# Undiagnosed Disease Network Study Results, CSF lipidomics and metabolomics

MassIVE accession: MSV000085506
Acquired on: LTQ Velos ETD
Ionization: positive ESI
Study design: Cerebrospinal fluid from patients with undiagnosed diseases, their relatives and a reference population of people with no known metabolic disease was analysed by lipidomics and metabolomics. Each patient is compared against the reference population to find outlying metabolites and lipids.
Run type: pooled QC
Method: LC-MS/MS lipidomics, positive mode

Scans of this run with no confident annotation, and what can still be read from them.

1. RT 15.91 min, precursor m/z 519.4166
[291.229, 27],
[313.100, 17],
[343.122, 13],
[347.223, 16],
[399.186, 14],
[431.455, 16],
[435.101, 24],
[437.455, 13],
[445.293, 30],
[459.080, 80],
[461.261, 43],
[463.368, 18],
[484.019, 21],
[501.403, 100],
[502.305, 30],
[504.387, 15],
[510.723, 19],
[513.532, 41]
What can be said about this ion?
Tentative composition C31H55N2O4+. This scan alone may not settle the call.

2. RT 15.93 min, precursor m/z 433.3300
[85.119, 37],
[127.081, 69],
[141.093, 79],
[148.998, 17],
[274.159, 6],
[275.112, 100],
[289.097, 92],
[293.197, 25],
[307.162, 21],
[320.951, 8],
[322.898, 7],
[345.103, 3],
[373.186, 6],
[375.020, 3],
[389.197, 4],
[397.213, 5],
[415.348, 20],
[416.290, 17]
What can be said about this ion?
Tentative composition C27H45O4+. This scan alone may not settle the call. Some main peaks are unassigned, so the spectrum may be mixed.

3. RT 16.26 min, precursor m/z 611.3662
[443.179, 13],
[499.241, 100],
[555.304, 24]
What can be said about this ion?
Tentative composition C40H52O3P+. Class: Benzene and substituted derivatives.
Structure candidates for C40H51O3P [M+H]+, most likely first: CC(C)(C)c1ccc(OP(Oc2ccc(-c3ccccc3)cc2)Oc2ccc(C(C)(C)C)cc2C(C)(C)C)c(C(C)(C)C)c1 (in silico): 0.10 | not listed: 0.90
Peak formulas, by exact mass: 555.304: C36H44O3P+ loss of C4H8 | 499.241: C32H36O3P+ loss of C8H16 | 443.179: C28H28O3P+ loss of C12H24

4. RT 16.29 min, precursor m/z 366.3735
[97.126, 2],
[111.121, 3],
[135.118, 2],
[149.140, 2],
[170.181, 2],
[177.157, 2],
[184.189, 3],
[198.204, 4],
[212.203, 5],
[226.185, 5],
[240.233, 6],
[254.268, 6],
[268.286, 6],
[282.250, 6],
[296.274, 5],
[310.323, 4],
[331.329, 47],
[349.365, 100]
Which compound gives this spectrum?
Tentative composition C24H48NO+. This scan alone may not settle the call. Some main peaks are unassigned, so the spectrum may be mixed.

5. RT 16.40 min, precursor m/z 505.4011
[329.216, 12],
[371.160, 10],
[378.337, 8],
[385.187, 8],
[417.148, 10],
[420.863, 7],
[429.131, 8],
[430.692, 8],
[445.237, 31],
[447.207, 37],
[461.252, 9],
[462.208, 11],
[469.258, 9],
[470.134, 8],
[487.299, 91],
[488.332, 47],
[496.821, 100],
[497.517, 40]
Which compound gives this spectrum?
Tentative composition C30H53N2O4+. This scan alone may not settle the call. Some main peaks are unassigned, so the spectrum may be mixed.

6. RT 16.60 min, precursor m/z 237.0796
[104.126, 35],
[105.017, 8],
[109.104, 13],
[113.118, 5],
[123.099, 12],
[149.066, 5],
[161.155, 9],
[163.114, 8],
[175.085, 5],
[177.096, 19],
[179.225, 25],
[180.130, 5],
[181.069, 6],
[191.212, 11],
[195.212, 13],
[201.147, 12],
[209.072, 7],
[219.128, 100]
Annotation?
Low-mass fragments fit 105.017 C3H5O4+. No confident formula. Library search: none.

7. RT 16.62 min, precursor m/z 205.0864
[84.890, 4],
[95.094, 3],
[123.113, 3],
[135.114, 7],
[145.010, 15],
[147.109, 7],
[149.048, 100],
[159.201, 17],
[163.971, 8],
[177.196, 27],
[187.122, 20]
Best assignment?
Tentative composition C12H13O3+. This scan alone may not settle the call. Some main peaks are unassigned, so the spectrum may be mixed.

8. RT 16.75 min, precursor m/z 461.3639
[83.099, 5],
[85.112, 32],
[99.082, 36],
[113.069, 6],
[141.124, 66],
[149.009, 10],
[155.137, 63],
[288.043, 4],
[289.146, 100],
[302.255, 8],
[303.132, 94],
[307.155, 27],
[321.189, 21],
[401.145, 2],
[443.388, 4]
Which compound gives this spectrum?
The ion is C29H49O4+. This scan alone may not settle the call. Some main peaks are unassigned, so the spectrum may be mixed.

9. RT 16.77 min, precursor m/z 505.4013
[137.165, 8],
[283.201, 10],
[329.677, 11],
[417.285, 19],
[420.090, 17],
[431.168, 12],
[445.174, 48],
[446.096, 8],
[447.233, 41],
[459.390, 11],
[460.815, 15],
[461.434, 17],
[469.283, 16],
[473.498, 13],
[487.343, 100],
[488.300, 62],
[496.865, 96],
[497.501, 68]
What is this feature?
Tentative composition C30H53N2O4+. This scan alone may not settle the call. Some main peaks are unassigned, so the spectrum may be mixed.

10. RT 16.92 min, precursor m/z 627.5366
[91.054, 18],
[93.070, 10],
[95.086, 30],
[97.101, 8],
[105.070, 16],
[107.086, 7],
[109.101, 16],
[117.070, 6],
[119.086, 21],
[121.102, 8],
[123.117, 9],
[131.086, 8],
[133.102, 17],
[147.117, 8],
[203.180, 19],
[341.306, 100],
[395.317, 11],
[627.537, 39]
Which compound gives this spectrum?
Tentative composition C41H71O4+.
Peak formulas, by exact mass: 627.537: precursor | 395.317: C24H43O4+ | 341.306: C21H41O3+ | 203.180: C15H23+ | 147.117: C11H15+ | 133.102: C10H13+ | 131.086: C10H11+ | 123.117: C9H15+ | 121.102: C9H13+ | 119.086: C9H11+ | 117.070: C9H9+ | 109.101: C8H13+ | 107.086: C8H11+ | 105.070: C8H9+ | 97.101: C7H13+ | 95.086: C7H11+ | 93.070: C7H9+ | 91.054: C7H7+

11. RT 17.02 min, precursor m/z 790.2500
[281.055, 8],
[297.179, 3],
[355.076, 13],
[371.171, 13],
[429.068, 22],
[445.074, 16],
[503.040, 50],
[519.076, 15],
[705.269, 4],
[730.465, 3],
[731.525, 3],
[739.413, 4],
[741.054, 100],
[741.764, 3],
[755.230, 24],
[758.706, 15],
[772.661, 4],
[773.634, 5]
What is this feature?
Likely siloxane background ion. This scan alone may not settle the call.

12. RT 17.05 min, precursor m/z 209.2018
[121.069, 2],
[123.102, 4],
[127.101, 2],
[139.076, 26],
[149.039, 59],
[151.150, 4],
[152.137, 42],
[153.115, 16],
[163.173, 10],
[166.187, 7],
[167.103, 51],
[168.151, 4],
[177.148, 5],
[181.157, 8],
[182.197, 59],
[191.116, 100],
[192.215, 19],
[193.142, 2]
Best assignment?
Tentative composition C13H25N2+. This scan alone may not settle the call. Some main peaks are unassigned, so the spectrum may be mixed.

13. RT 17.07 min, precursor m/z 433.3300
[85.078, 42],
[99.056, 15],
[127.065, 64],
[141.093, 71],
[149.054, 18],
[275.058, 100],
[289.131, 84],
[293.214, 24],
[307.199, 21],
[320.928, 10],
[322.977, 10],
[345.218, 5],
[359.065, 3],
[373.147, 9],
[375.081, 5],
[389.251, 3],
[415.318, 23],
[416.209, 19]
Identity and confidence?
Tentative composition C27H45O4+. This scan alone may not settle the call. Some main peaks are unassigned, so the spectrum may be mixed.

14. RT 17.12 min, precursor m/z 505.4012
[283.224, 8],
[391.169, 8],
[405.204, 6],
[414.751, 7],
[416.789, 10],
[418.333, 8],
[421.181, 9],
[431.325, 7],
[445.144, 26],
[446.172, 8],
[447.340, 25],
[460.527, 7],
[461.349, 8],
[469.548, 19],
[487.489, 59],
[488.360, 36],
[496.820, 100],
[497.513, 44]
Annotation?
Tentative composition C30H53N2O4+. This scan alone may not settle the call. Some main peaks are unassigned, so the spectrum may be mixed.

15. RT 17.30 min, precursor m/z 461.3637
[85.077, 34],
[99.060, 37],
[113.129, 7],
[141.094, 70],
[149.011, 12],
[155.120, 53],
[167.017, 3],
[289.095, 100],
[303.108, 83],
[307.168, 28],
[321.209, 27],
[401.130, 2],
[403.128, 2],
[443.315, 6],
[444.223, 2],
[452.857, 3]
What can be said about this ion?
Tentative composition C29H49O4+. This scan alone may not settle the call. Some main peaks are unassigned, so the spectrum may be mixed.

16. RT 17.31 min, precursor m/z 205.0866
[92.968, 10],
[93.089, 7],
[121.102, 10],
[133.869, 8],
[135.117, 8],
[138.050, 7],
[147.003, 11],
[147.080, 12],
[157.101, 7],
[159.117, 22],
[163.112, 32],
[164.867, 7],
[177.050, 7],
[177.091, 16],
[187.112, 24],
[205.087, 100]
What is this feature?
Tentative composition C12H13O3+. This scan alone may not settle the call.

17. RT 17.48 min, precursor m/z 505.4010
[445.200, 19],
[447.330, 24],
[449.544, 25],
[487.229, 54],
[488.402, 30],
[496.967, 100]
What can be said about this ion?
Tentative composition C30H53N2O4+. This scan alone may not settle the call.

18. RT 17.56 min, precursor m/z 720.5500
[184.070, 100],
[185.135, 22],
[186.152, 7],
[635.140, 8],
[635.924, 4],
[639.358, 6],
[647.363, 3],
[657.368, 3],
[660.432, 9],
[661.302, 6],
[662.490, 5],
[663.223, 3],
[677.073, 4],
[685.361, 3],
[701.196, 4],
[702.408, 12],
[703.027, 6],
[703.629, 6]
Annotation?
Tentative composition C39H79NO8P+.

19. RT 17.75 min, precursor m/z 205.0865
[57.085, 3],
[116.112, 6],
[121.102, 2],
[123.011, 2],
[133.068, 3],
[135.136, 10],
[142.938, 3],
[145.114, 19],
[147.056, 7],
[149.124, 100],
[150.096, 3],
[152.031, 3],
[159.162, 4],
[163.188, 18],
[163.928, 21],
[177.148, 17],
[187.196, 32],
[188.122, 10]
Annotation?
Tentative composition C12H13O3+. This scan alone may not settle the call. Some main peaks are unassigned, so the spectrum may be mixed.

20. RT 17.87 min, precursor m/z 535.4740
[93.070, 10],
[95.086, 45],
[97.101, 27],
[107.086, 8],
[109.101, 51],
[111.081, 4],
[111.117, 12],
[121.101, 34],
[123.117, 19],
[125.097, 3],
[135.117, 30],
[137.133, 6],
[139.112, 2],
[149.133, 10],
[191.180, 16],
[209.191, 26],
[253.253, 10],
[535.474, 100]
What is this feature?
Tentative composition C34H63O4+.
Peak formulas, by exact mass: 535.474: precursor | 253.253: C17H33O+ | 209.191: C14H25O+ | 191.180: C14H23+ | 149.133: C11H17+ | 139.112: C9H15O+ | 137.133: C10H17+ | 135.117: C10H15+ | 125.097: C8H13O+ | 123.117: C9H15+ | 121.101: C9H13+ | 111.117: C8H15+ | 111.081: C7H11O+ | 109.101: C8H13+ | 107.086: C8H11+ | 97.101: C7H13+ | 95.086: C7H11+ | 93.070: C7H9+

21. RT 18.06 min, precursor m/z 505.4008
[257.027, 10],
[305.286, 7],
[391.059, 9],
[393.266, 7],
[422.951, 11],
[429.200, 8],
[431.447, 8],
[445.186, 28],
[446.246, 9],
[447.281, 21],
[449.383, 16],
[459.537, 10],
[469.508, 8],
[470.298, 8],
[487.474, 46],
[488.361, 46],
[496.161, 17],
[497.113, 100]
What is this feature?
Tentative composition C30H53N2O4+. This scan alone may not settle the call.

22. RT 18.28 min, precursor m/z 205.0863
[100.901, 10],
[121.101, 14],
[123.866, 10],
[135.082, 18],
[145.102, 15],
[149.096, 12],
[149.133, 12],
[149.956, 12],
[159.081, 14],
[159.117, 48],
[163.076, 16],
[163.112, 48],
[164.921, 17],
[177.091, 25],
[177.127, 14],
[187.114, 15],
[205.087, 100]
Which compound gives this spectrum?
Tentative composition C12H13O3+. This scan alone may not settle the call.

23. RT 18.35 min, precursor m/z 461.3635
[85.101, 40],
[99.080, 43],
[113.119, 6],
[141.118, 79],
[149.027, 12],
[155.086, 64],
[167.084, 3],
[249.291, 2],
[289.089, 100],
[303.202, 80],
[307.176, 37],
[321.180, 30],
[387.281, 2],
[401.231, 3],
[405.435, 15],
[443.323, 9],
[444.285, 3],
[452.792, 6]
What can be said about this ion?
Tentative composition C29H49O4+. This scan alone may not settle the call. Some main peaks are unassigned, so the spectrum may be mixed.

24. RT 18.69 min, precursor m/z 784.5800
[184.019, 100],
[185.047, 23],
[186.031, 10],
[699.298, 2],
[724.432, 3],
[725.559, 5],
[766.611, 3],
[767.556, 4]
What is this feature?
Tentative composition C44H81NO8P+. What was isolated is the M+2 isotope of that ion.

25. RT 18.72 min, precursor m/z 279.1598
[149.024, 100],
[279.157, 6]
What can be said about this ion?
Likely formula C16H22O4 ([M+H]+, ion C16H23O4+). Class: Benzene and substituted derivatives.
Structure candidates for C16H22O4 [M+H]+, most likely first: Octyl hydrogen phthalate, CCCCCCCCOC(=O)c1ccccc1C(=O)O: 0.30 | Diisobutyl phthalate, CC(C)COC(=O)c1ccccc1C(=O)OCC(C)C: 0.05 | Dibutyl phthalate, CCCCOC(=O)c1ccccc1C(=O)OCCCC: 0.05 | not listed: 0.60
Peak formulas, by exact mass: 279.157: precursor | 149.024: C8H5O3+ loss of C8H18O
